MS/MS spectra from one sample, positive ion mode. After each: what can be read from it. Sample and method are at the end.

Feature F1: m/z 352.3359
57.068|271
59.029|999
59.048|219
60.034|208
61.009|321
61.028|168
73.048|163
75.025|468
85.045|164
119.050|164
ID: Fragments with one fitting formula: 61.028 C2H5O2+, 59.048 C3H7O+. tR 1764 s.

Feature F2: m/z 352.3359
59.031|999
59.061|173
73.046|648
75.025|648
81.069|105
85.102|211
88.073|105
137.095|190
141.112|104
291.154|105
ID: Fragments with one fitting formula: 141.112 C6H13N4+, 81.069 C6H9+, 59.061 C2H7N2+. tR 1766 s.

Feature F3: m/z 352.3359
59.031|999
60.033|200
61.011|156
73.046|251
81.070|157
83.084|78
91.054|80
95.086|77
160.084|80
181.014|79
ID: Fragments with one fitting formula: 91.054 C7H7+, 83.084 C6H11+, 81.070 C6H9+. tR 1766 s.

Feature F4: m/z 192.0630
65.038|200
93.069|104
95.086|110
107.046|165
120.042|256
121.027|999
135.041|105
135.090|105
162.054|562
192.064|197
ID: Ion formula probably C10H10NO3+. Estimated probability 0.59. tR 1767 s.
Peaks: 192.064 = precursor | 162.054 = C9H8NO2+ (CH2O lost) | 121.027 = C7H5O2+ (C3H5NO lost) | 120.042 = C7H6NO+ (C3H4O2 lost) | 93.069 = C7H9+ (C3HNO3 lost) | 65.038 = C5H5+ (C5H5NO3 lost)

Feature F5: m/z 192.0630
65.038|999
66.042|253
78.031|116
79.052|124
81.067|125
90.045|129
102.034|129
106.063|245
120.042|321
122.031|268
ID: Neutral losses: C3H2O3 to 106.063. Fragments with one fitting formula: 65.038 C5H5+. tR 1768 s.

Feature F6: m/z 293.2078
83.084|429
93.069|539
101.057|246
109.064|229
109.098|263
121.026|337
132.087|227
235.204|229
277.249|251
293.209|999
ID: Composition C18H29O3+; not identified further. A better scan would help confirm this. tR 1768 s.

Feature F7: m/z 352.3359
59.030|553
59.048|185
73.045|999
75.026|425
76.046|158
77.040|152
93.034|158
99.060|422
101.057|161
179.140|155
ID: Fragments with one fitting formula: 59.048 C3H7O+. tR 1771 s.

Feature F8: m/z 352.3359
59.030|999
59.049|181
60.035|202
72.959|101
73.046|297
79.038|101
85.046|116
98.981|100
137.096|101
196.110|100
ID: Fragments with one fitting formula: 137.096 C9H13O+, 79.038 C2H7O3+, 59.049 C3H7O+. tR 1772 s.

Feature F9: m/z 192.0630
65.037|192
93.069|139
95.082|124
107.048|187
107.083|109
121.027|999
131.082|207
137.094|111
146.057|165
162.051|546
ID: Neutral losses: CH2O2 to 146.057. Fragments with one fitting formula: 93.069 C7H9+, 65.037 C5H5+. tR 1774 s.

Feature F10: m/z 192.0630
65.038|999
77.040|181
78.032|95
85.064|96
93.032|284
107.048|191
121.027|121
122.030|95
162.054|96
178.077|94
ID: Ion formula probably C10H10NO3+. The call may need more than this one scan. Estimated probability 0.66. tR 1774 s.
Peaks: 162.054 = C9H8NO2+ (CH2O lost) | 121.027 = C7H5O2+ (C3H5NO lost) | 107.048 = C7H7O+ (C3H3NO2 lost) | 93.032 = C6H5O+ (C4H5NO2 lost) | 65.038 = C5H5+ (C5H5NO3 lost)

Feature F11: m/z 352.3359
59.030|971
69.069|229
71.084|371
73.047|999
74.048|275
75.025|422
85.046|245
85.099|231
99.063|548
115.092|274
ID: Fragments with one fitting formula: 85.099 C6H13+, 71.084 C5H11+, 69.069 C5H9+. tR 1778 s.

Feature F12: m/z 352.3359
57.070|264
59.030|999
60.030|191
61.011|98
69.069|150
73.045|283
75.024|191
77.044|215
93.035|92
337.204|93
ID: Fragments with one fitting formula: 69.069 C5H9+, 57.070 C4H9+. tR 1779 s.

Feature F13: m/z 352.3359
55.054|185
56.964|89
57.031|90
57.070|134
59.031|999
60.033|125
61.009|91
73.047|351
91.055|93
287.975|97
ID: Fragments with one fitting formula: 57.070 C4H9+, 55.054 C4H7+. tR 1785 s.

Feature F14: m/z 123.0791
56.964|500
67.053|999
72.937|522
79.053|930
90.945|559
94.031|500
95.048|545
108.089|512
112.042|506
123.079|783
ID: Ion formula probably C8H11O+. tR 1785 s.

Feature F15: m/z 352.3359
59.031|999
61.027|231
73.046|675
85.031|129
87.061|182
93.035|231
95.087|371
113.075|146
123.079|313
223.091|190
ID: Fragments with one fitting formula: 61.027 C2H5O2+. tR 1790 s.

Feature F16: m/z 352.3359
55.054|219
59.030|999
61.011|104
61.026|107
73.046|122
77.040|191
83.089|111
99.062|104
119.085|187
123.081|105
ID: Fragments with one fitting formula: 119.085 C9H11+, 55.054 C4H7+. tR 1790 s.

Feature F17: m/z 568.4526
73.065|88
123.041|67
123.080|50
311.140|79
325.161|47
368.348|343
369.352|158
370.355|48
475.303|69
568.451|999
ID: Ion formula probably C33H62NO6+. A better scan would help confirm this. tR 1796 s.

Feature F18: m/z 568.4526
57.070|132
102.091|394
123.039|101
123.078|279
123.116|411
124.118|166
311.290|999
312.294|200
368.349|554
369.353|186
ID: Ion formula probably C33H62NO6+. Estimated probability 0.77. tR 1797 s.
Peaks: 368.349 = C23H46NO2+ | 311.290 = C20H39O2+ | 123.116 = C9H15+ | 102.091 = C5H12NO+ | 57.070 = C4H9+

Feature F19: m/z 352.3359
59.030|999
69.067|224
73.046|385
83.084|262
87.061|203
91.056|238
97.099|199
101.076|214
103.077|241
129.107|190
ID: Not annotated. tR 1798 s.

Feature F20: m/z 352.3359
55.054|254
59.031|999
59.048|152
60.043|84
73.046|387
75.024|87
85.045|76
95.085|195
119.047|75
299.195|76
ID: Fragments with one fitting formula: 95.085 C7H11+, 60.043 C2H6NO+, 59.048 C3H7O+, 55.054 C4H7+. tR 1798 s.

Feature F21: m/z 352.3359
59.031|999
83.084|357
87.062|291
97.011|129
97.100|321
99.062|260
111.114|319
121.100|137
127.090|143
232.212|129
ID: Fragments with one fitting formula: 121.100 C9H13+, 97.100 C7H13+, 83.084 C6H11+. tR 1802 s.

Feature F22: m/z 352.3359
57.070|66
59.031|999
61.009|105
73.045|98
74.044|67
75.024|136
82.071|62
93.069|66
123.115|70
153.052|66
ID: Fragments with one fitting formula: 123.115 C9H15+, 93.069 C7H9+, 57.070 C4H9+. tR 1803 s.

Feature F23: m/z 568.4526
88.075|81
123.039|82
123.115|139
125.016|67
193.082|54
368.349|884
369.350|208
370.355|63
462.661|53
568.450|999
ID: Ion formula probably C33H62NO6+. A better scan would help confirm this. Estimated probability 0.77. tR 1803 s.
Peaks: 568.450 = precursor | 368.349 = C23H46NO2+ | 123.115 = C9H15+ | 88.075 = C4H10NO+

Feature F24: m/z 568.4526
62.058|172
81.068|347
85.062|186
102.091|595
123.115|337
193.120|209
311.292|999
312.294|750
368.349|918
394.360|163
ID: Ion formula probably C33H62NO6+. Estimated probability 0.78. tR 1804 s.
Peaks: 368.349 = C23H46NO2+ | 311.292 = C20H39O2+ | 193.120 = C12H17O2+ | 123.115 = C9H15+ | 102.091 = C5H12NO+ | 81.068 = C6H9+

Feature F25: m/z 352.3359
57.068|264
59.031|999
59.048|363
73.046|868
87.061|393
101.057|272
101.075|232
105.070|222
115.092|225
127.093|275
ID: Fragments with one fitting formula: 59.048 C3H7O+, 57.068 C4H9+. tR 1808 s.

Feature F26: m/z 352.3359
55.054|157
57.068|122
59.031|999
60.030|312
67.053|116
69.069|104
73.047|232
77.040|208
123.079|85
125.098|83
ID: Fragments with one fitting formula: 69.069 C5H9+, 55.054 C4H7+. tR 1808 s.

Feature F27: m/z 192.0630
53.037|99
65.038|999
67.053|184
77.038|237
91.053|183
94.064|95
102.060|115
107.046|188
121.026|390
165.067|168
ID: Ion formula probably C10H10NO3+. The call may need more than this one scan. Estimated probability 0.66. tR 1810 s.
Peaks: 94.064 = C6H8N+ (C4H2O3 lost) | 91.053 = C7H7+ (C3H3NO3 lost) | 77.038 = C6H5+ (C4H5NO3 lost) | 67.053 = C5H7+ (C5H3NO3 lost) | 65.038 = C5H5+ (C5H5NO3 lost)

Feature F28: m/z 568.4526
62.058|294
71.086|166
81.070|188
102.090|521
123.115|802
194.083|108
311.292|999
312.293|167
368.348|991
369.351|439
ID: Ion formula probably C33H62NO6+. Estimated probability 0.81. tR 1820 s.
Peaks: 368.348 = C23H46NO2+ | 311.292 = C20H39O2+ | 123.115 = C9H15+ | 102.090 = C5H12NO+ | 81.070 = C6H9+

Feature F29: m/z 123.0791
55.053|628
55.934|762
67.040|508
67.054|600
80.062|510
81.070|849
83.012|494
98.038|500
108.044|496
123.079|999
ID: Composition C8H11O+; not identified further. Much of the strong signal is not assigned to this ion. tR 1825 s.

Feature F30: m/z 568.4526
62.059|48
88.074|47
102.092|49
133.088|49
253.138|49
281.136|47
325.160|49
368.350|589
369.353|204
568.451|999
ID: Ion formula probably C33H62NO6+. A better scan would help confirm this. Estimated probability 0.78. tR 1831 s.
Peaks: 568.451 = precursor | 368.350 = C23H46NO2+ | 281.136 = C15H21O5+ | 88.074 = C4H10NO+ | 62.059 = C2H8NO+

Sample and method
Organism: Brachypodium distachyon
Mass spectrometer: 6520 Quadrupole Time-of-Flight LC/MS
Study design: Brachypodium distachyon was grown semihydroponically with or without Pseudomonas fluorescens SBW25 and with or without iron in the watering solution. The growth solution (exometabolome) was analysed to see how iron deprivation and the bacterium change exuded metabolites such as phytosiderophores.
Strain: Bd21 and SBW25
Material: plant growth solution
Dataset: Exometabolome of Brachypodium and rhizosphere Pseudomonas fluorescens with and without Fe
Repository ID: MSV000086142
